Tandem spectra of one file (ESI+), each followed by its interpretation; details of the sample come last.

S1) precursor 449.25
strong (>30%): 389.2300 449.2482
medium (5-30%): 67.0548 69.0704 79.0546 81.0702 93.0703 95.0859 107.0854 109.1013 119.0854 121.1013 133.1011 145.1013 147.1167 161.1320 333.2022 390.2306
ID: Small ions: 107.0854 C8H11+, 81.0702 C6H9+, 67.0548 C5H7+. Formula: undetermined. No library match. RT 5.0 min.

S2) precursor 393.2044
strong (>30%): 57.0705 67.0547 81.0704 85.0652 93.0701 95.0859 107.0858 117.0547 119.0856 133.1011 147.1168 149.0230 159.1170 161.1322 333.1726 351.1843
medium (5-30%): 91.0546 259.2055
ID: Small ions: 147.1168 C11H15+, 85.0652 C5H9O+, 57.0705 C4H9+. Formula: undetermined. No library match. RT 5.3 min.

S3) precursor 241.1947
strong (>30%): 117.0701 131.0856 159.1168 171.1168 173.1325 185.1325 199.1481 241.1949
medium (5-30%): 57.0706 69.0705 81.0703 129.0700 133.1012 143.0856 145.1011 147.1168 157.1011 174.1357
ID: Small ions: 173.1325 C13H17+, 159.1168 C12H15+, 131.0856 C10H11+. Formula: undetermined. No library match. RT 5.3 min.

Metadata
Organism or sample type: Euphorbiaceae
Acquired on: Q-Exactive Plus
Preparation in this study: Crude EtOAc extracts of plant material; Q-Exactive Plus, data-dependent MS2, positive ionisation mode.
Setting: New Caledonia
Material: plant crude extract
Method: Q-Exactive Plus, ddMS2, positive mode
Extract: ethyl acetate
Dataset: New Caledonian Euphorbiaceae part1
